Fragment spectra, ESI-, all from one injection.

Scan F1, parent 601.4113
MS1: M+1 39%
57.0349,4(C3H5O-) 59.0141,10(C2H3O2-) 71.0132,17(C3H3O2-) 75.0083,42(C2H3O3-) 85.0295,26(C4H5O2-) 87.0087,8(C3H3O3-) 113.0248,20(C5H5O3-) 146.0822,3 255.2334,8(C16H31O2-) 277.1235,7(C19H17O2-) 281.2500,4(C18H33O2-) 300.9782,3 319.2650,9(C21H35O2-) 601.4116,100(precursor)
Tentative composition C36H57O7-. (p = 0.63). tR 426 s. CE 28.

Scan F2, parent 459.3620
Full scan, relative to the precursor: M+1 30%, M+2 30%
57.0348,5(C3H5O-) 59.0141,8(C2H3O2-) 61.9882,4 87.0088,5(C3H3O3-) 97.0663,5(C6H9O-) 99.0452,5(C5H7O2-) 112.9860,8 125.0613,5(C7H9O2-) 149.0607,12 191.1077,5 255.2327,29(C16H31O2-) 423.3271,6 423.3856,100(C27H51O3- (HCl lost)) 424.3868,8
Likely formula C27H52O3 ([M+Cl]-, ion C27H52ClO3-). (p = 0.80). tR 418 s. CE 28.
Possible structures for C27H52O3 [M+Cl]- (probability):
CCCCCCCCCCCCCCCCCCCCCCC1C(=O)OC(C)C1O (in silico), p=9%
6-oxoheptacosanoic acid, CCCCCCCCCCCCCCCCCCCCCC(=O)CCCCC(=O)O, p=3%
something else, p=88%

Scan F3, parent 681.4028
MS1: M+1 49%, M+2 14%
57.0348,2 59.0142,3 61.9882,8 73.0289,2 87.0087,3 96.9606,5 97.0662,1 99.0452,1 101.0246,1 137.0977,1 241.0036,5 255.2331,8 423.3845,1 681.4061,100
Low-mass fragments fit 137.0977 C9H13O-, 101.0246 C4H5O3-, 99.0452 C5H7O2-, 97.0662 C6H9O-, 87.0087 C3H3O3-, 73.0289 C3H5O2-, 59.0142 C2H3O2-, 57.0348 C3H5O-. Formula: undetermined. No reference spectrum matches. tR 418 s. CE 28.

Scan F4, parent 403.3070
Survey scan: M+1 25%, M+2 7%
57.0348,17(C3H5O-) 59.0140,27(C2H3O2-) 83.9066,15 87.0089,52(C3H3O3-) 97.0663,35(C6H9O-) 99.0454,26(C5H7O2-) 101.0247,54(C4H5O3-) 113.0610,21(C6H9O2-) 143.0716,16(C7H11O3-) 195.9218,16 300.9433,29 300.9788,38 339.2534,50(C20H35O4- (C2H8O2 lost)) 357.2799,100
Tentative composition C22H43O6-. (p = 0.65). tR 426 s. CE 28.

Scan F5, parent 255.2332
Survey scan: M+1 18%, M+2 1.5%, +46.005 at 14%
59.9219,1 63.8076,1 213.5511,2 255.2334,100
Ion formula C16H31O2-; adduct and structure open. Possibly formed in the source. tR 422 s. CE 28.

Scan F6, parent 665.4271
57.0348,10(C3H5O-) 59.0141,15(C2H3O2-) 87.0089,9(C3H3O3-) 97.0660,5(C6H9O-) 99.0455,6(C5H7O2-) 112.9861,63 153.0924,8(C9H13O2-) 165.0926,6(C10H13O2-) 167.1079,8(C10H15O2-) 187.1128,5(C13H15O-) 255.2331,100(C16H31O2-) 256.2376,7 281.2484,12(C18H33O2-) 647.5314,5
Tentative composition C37H61O10-. (p = 0.59) The spectrum may be mixed. tR 423 s. CE 28.

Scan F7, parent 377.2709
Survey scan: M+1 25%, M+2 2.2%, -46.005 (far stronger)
57.0346,4(C3H5O-) 59.0141,7(C2H3O2-) 61.9881,5 73.0287,3 87.0085,4 97.0659,3 113.0611,3 331.1748,2 331.2652,100(C22H35O2- (CH2O2 lost)) 331.3129,2 332.2678,7 341.3066,3
Tentative composition C23H37O4-. (p = 0.84). tR 415 s. CE 28.

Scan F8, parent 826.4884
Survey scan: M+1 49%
78.9586,15(O3P-) 140.0121,13(C2H7NO4P-) 196.0380,13(C5H11NO5P-) 243.1755,8(C17H23O-) 255.2332,100(C16H31O2-) 256.2364,8 281.2481,9(C18H33O2-) 287.1659,16(C18H23O3-) 347.2598,13(C22H35O3-) 452.2789,19(C21H43NO7P-) 708.4282,9(C38H63NO9P- (C5H10O3 lost)) 722.4411,22(C39H65NO9P- (C4H8O3 lost)) 766.5031,13 826.4964,22(precursor)
A weak lead: PE 38:6;O4, C43H74NO12P, [M-H]-. (p = 0.71). tR 421 s. CE 28.

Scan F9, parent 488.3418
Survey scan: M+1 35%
57.0348,1(C3H5O-) 59.0142,1(C2H3O2-) 79.9570,1 80.9650,1(HO3S-) 87.0089,1(C3H3O3-) 106.9811,2(C2H3O3S-) 122.0827,1(C4H12NO3-) 122.0934,1 124.0077,8(C2H6NO3S-) 143.0715,1(C7H11O3-) 152.0024,4(C3H6NO4S-) 224.1661,1(C13H22NO2-) 300.9510,1 488.3422,100(precursor)
A weak lead: FA 24:1;O amide of taurine, C26H51NO5S, [M-H]-. (p = 0.63). tR 424 s. CE 28.

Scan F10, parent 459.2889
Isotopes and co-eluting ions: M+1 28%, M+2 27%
57.0348,7(C3H5O-) 59.0141,11(C2H3O2-) 61.9881,8 87.0087,7(C3H3O3-) 97.0660,5(C6H9O-) 107.0508,5(C7H7O-) 125.0609,12(C7H9O2-) 149.0613,23(C9H9O2-) 255.2332,72(C16H31O2-) 300.9535,12 345.2803,11(C23H37O2- (C2H7ClO3 lost)) 423.3262,7 423.3857,100 424.3896,6
Tentative composition C25H44ClO5-. This ion alone may not settle the call. (p = 0.87). tR 418 s. CE 28.

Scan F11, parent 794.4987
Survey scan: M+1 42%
59.0141,5(C2H3O2-) 69.0336,4 78.9586,9(O3P-) 140.0121,12(C2H7NO4P-) 196.0379,8(C5H11NO5P-) 213.9689,4 215.1803,3 255.2333,97(C16H31O2-) 256.2367,5 281.2479,4(C18H33O2-) 341.2128,3 359.2234,16(C22H31O4-) 452.2793,6 794.4992,100(precursor)
Likely formula C43H74NO10P ([M-H]-, ion C43H73NO10P-). (p = 0.95). tR 426 s. CE 28.

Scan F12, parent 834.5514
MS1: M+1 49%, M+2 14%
78.9587,5(O3P-) 168.0434,7(C4H11NO4P-) 171.1030,11(C9H15O3-) 193.1235,6(C12H17O2-) 211.1344,7(C12H19O3-) 255.2332,73(C16H31O2-) 256.2370,5 293.2131,25(C18H29O3-) 311.2237,80(C18H31O4-) 312.2278,6 480.3108,5(C23H47NO7P-) 774.5300,100(C41H77NO10P- (C2H4O2 lost)) 775.5353,17 834.5504,18(precursor)
Likely the lipid PC 34:2;O2 (C42H80NO10P, [M+HCOO]-). (p = 0.90). tR 417 s. CE 28.

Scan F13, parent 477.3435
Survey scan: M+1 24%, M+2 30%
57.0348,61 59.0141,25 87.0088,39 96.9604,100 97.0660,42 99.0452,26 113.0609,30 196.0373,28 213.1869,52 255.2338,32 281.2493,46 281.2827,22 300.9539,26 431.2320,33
Low-mass fragments fit 113.0609 C6H9O2-, 99.0452 C5H7O2-, 97.0660 C6H9O-, 87.0088 C3H3O3-, 59.0141 C2H3O2-, 57.0348 C3H5O-. Formula: undetermined. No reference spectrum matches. tR 421 s. CE 28.

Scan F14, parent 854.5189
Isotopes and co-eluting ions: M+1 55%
78.9587,17(O3P-) 95.0508,12(C6H7O-) 113.0609,6(C6H9O2-) 140.0123,14(C2H7NO4P-) 152.9956,8(C3H6O5P-) 196.0384,12(C5H11NO5P-) 281.2500,10(C18H33O2-) 283.2648,100(C18H35O2-) 284.2689,9 355.1909,7 373.2035,9(C22H29O5-) 480.3102,11(C23H47NO7P-) 836.5125,21(C45H75NO11P- (H2O lost)) 854.5168,79(precursor)
A weak lead: PE 40:6;O4, C45H78NO12P, [M-H]-. (p = 0.51). tR 424 s. CE 28.

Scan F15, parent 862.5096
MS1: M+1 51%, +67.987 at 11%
69.0338,18(C4H5O-) 78.9587,18(O3P-) 83.0501,45(C5H7O-) 95.0505,16(C6H7O-) 137.0975,22(C9H13O-) 140.0123,14(C2H7NO4P-) 157.0510,12(C7H9O4-) 181.0874,29(C10H13O3-) 196.0383,14(C5H11NO5P-) 255.2337,9(C16H31O2-) 283.2648,100(C18H35O2-) 480.3105,20(C23H47NO7P-) 644.3948,24(C33H59NO9P-) 862.5052,13(precursor)
Tentative composition C43H77NO14P-. This ion alone may not settle the call. (p = 0.73). tR 424 s. CE 28.

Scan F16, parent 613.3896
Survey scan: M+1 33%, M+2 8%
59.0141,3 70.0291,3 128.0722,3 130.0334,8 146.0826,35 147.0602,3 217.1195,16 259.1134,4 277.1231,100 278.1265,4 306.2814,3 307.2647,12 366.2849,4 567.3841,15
Precursor loses CH2O2 to 567.3841. Formula candidates: C32H57N2O7S- (score 0.86, explains 92%). Assuming C32H57N2O7S-: fragment formulas: 567.3841 C31H55N2O5S-, 366.2849 C22H40NOS-, 307.2647 C20H35O2-, 217.1195 C9H17N2O4-, 146.0826 C6H12NO3-, 130.0334 C5H8NOS-. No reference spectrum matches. tR 415 s. CE 28.

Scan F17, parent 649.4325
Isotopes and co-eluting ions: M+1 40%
57.0348,20(C3H5O-) 59.0141,21(C2H3O2-) 73.0288,9(C3H5O2-) 78.9588,32 87.0088,20(C3H3O3-) 153.0931,9(C9H13O2-) 207.1392,16(C13H19O2-) 255.2332,100(C16H31O2-) 300.9592,21 357.0901,20 563.4998,10 587.5399,10 605.5309,13 631.5291,16
Tentative composition C37H61O9-. A better scan would help confirm this. (p = 0.79). tR 425 s. CE 28.

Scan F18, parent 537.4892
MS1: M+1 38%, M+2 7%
78.9587,6 212.9079,8 224.0705,10 255.2336,53(C16H31O2-) 281.2490,95(C18H33O2-) 282.2526,8 300.9733,5 311.2968,38(C20H39O2-) 312.2998,100 475.4538,9(C32H59O2- (C2H6O2 lost)) 479.4115,64(C30H55O4- (C4H10 lost)) 480.4151,6 493.4632,15(C32H61O3- (C2H4O lost)) 519.4428,30
Ion formula C34H65O4-; adduct and structure open. (p = 0.93). tR 422 s. CE 28.

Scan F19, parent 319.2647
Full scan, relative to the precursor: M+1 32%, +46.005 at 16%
57.0348,1(C3H5O-) 59.0141,3(C2H3O2-) 63.8834,1 71.0132,1(C3H3O2-) 73.0288,1(C3H5O2-) 87.0086,1 87.0455,1(C4H7O2-) 97.0662,1(C6H9O-) 99.0454,1(C5H7O2-) 101.0247,1 273.1012,1 273.1346,1 275.2750,1(C20H35- (CO2 lost)) 319.2650,100(precursor)
Tentative composition C21H35O2-. (p = 0.58). tR 426 s. CE 28.
Possible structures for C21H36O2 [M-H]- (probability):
CC(C)C1(C)CCC2C(CCC3C(C)(C(=O)O)CCCC23C)C1, p=7%
CC(C)C1CCC2C(C)(CCC3C(C)(C(=O)O)CCCC23C)C1, p=3%
something else, p=90%

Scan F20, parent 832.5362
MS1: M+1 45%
78.9587,14(O3P-) 209.1186,41(C12H17O3-) 255.2333,99(C16H31O2-) 281.2494,27(C18H33O2-) 283.2645,13(C18H35O2-) 291.1972,53(C18H27O3-) 309.2078,28(C18H29O4-) 311.2967,14(C20H39O2-) 319.2285,23(C20H31O3-) 347.2602,27(C22H35O3-) 772.5146,100(C41H75NO10P- (C2H4O2 lost)) 773.5189,17 798.5295,21 832.5293,36(precursor)
Tentative composition C43H79NO12P-. (p = 0.78). tR 424 s. CE 28.

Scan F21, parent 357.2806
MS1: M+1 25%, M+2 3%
59.0142,1(C2H3O2-) 213.1589,1 279.2328,1(C18H31O2- (C6H6 lost)) 313.2912,2(C23H37- (CO2 lost)) 357.2808,100(precursor)
A weak lead: FA 24:5, C24H38O2, [M-H]-. (p = 0.67). tR 420 s. CE 28.

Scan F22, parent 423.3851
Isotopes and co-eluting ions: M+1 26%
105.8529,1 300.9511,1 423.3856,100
Tentative composition C27H51O3-. A better scan would help confirm this. tR 423 s. CE 28.

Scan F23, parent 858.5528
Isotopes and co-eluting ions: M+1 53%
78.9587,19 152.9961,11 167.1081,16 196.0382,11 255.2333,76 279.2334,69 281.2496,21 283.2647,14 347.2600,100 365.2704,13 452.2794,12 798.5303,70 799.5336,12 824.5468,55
Precursor loses C2H4O2 to 798.5303. Formula: undetermined. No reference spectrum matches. tR 426 s. CE 28.

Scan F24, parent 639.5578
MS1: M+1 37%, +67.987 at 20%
281.2491,100(C18H33O2-) 282.2525,6 357.2808,8
Tentative composition C39H75O6-. A better scan would help confirm this. (p = 0.75). tR 427 s. CE 28.

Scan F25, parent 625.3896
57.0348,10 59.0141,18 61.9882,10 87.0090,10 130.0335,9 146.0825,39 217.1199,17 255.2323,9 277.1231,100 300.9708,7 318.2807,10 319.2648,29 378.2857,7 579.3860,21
Low-mass fragments fit 146.0825 C6H12NO3-, 87.0090 C3H3O3-, 59.0141 C2H3O2-, 57.0348 C3H5O-. Formula candidates: C33H57N2O7S- (score 0.40, explains 93%). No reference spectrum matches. The spectrum may be mixed. tR 416 s. CE 28.

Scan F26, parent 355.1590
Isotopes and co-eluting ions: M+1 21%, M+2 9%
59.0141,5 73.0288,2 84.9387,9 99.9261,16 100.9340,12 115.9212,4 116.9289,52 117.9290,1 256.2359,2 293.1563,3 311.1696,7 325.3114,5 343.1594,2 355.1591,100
Probably not a sample metabolite as such: iron adduct ion, FeC17H31O4-. (p = 0.54). tR 419 s. CE 28.

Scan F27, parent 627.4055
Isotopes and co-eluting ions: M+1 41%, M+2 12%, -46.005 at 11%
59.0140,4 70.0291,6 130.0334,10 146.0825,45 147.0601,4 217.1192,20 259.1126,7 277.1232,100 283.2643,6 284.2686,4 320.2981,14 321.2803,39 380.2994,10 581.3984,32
Precursor loses CH2O2 to 581.3984. Low-mass fragments fit 146.0825 C6H12NO3-. Formula: undetermined. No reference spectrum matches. tR 427 s. CE 28.

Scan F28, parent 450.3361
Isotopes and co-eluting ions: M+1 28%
50.0378,2 50.0407,1 57.0347,1(C3H5O-) 78.9587,16(O3P-) 87.0089,1 140.0122,13(C2H7NO4P-) 255.2332,3(C16H31O2- (C7H18NO3P lost)) 300.9539,1 389.2834,13(C21H42O4P- (C2H7NO lost)) 407.2924,1(C21H44O5P- (C2H5N lost)) 407.3924,4 409.3703,1 433.3704,1 450.3358,100(precursor)
Likely formula C23H50NO5P ([M-H]-, ion C23H49NO5P-). (p = 0.80). tR 422 s. CE 28.
Possible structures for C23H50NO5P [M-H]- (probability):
CCCCCCCCCCCCCCCCCCC(CO)COP(=O)(O)OCCN (in silico), p=6%
2-aminoethyl 3-octadecoxypropyl hydrogen phosphate, CCCCCCCCCCCCCCCCCCOCCCOP(=O)(O)OCCN, p=5%
something else, p=89%

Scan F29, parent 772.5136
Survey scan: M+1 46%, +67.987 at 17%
78.9588,23(O3P-) 140.0124,14(C2H7NO4P-) 152.9963,15(C3H6O5P-) 171.1028,21(C9H15O3-) 197.1185,9(C11H17O3-) 255.2333,68(C16H31O2-) 256.2362,9 279.2342,8(C18H31O2-) 281.2492,100(C18H33O2-) 282.2525,9 283.2630,17 293.2133,28(C18H29O3-) 311.2241,64(C18H31O4-) 772.5112,94(precursor)
Likely the lipid PE 36:3;O2 (C41H76NO10P, [M-H]-). (p = 0.90). tR 427 s. CE 28.

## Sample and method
Organism: Mus musculus
MS platform: Thermo Q Exactive HF hybrid Orbitrap
Material: liver
Medium: standard chow diet
Data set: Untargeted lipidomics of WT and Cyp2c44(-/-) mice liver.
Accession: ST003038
